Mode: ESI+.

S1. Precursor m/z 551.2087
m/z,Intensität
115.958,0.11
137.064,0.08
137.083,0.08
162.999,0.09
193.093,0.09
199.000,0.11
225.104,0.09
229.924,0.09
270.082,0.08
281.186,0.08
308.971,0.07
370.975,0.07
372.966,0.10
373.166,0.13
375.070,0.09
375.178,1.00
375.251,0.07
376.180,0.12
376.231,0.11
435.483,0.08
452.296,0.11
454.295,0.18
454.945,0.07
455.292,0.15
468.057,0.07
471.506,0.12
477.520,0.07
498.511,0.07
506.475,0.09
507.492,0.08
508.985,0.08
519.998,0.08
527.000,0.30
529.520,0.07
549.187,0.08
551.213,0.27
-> Best ion formula, uncertain: C25H36NaO12+. A better scan would help confirm this. Retention 246 s.

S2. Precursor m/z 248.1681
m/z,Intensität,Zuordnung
84.085,0.08,
95.087,0.09,
97.063,0.20,
102.141,0.10,
104.987,0.09,
107.086,0.16,C8H11+
111.118,0.10,
114.952,0.07,
117.039,0.10,
123.080,0.08,C8H11O+
124.087,0.21,
125.057,0.04,
127.096,0.07,
128.091,0.08,
135.118,0.17,
139.075,0.08,
147.825,0.07,
153.100,0.06,
153.128,0.37,
154.135,0.14,
156.987,0.06,
171.134,0.09,
176.118,0.07,
189.019,0.13,
189.150,0.05,
190.070,0.07,
207.033,0.07,
225.046,0.05,
231.088,0.03,
231.140,1.00,C12H23O2S+ loss of NH3
232.148,0.22,
243.050,0.06,
248.166,0.42,C12H26NO2S+ (precursor)
-> Best ion formula, uncertain: C12H26NO2S+. A better scan would help confirm this. Confidence 0.79. Retention 247 s.

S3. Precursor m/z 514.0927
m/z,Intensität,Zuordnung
112.088,0.06,
131.095,0.09,
135.088,0.10,
136.021,0.47,C7H6NS+
137.028,0.42,C7H7NS+•
139.004,0.07,
147.113,0.17,
155.023,0.51,
157.018,0.14,
183.022,0.19,
185.015,0.08,C12H6Cl+
208.047,0.07,
214.154,0.08,
237.109,0.06,
255.210,0.07,
260.026,0.08,
273.107,0.11,
315.123,0.06,C18H19O5+
315.211,0.07,
320.050,1.00,C16H15ClNO2S+
321.050,0.34,
321.093,0.08,C20H17O2S+
322.047,0.68,C15H13ClNO5+
323.047,0.09,
333.231,0.08,
337.170,0.06,
338.199,0.06,
354.982,0.08,
361.047,0.07,C18H14ClO6+
386.961,0.06,
415.082,0.07,C21H19O7S+ loss of CH6ClNO2
476.532,0.08,
481.919,0.06,
497.341,0.16,
512.200,0.08,
514.090,0.15,C22H25ClNO9S+ (precursor)
-> Best ion formula, uncertain: C22H25ClNO9S+. Confidence 0.58. Retention 247 s.
Possible structures for C22H24ClNO9S [M+H]+ (probability): 0.11 COC(=O)C(c1ccc(Cl)cc1)N1Cc2ccsc2C(OC2OC(C(=O)O)C(O)C(O)C2O)C1 (in silico); 0.89 not listed

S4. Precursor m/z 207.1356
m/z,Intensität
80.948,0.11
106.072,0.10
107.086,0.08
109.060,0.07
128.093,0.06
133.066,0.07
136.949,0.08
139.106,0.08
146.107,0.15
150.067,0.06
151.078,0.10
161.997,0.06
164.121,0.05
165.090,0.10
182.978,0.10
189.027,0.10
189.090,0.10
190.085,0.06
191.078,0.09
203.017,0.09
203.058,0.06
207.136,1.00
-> Best ion formula, uncertain: C11H20NaO2+. This ion alone may not settle the call. Retention 248 s.

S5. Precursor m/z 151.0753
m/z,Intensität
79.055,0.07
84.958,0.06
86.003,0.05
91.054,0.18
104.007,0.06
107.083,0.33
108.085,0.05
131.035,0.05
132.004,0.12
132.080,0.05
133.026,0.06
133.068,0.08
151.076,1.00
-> Likely formula C9H10O2 ([M+H]+, ion C9H11O2+). Retention 249 s.

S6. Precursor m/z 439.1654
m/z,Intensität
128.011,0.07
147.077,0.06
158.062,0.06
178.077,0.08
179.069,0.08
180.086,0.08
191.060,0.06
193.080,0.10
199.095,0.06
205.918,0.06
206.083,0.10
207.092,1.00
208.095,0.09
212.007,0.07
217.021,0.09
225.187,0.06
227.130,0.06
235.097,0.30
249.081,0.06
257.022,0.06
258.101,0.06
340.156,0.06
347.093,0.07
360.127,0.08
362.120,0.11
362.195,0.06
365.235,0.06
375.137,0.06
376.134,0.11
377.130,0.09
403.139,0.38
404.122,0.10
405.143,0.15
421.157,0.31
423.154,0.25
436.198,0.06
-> Best ion formula, uncertain: C22H24ClN6O2+. A better scan would help confirm this. Retention 250 s.

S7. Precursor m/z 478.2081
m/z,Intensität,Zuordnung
86.098,0.06,
109.102,0.07,
123.041,0.07,
172.886,0.07,
176.086,0.06,
178.095,0.07,
179.128,0.06,C8H19O4+
181.120,0.07,
182.160,0.07,
190.096,0.07,
203.067,0.08,
206.111,0.12,
215.065,0.06,
224.233,0.06,
231.097,0.10,
256.213,0.07,
300.157,0.28,
302.174,0.83,C18H24NO3+
303.180,0.23,
303.210,0.09,C23H27+
304.190,1.00,C18H26NO3+
305.190,0.10,C22H25O+
312.098,0.07,
349.198,0.06,
363.219,0.06,
389.143,0.07,
393.234,0.08,
401.185,0.10,
410.156,0.08,
414.968,0.07,
418.102,0.06,
434.156,0.07,
434.374,0.07,
475.246,0.06,
476.181,0.09,
478.202,0.17,C24H32NO9+ (precursor)
-> Best ion formula, uncertain: C24H32NO9+. A better scan would help confirm this. Confidence 0.76. Retention 251 s.

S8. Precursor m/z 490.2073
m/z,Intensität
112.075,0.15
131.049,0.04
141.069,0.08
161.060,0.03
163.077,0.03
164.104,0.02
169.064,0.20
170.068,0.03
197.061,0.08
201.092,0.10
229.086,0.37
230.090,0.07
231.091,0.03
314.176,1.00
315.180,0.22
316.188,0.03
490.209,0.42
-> Likely formula C25H31NO9 ([M+H]+, ion C25H32NO9+). Retention 252 s.

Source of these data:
Sample origin: Homo sapiens
Instrument: maXis 4G
Preparation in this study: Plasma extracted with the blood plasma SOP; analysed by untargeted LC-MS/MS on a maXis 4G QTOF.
Clinical group: liver cirrhosis
Material: blood plasma
Project: Nobel twin study blood plasma
Keywords: blood, serum, twins, NAFLD, Cirrhosis
Accession: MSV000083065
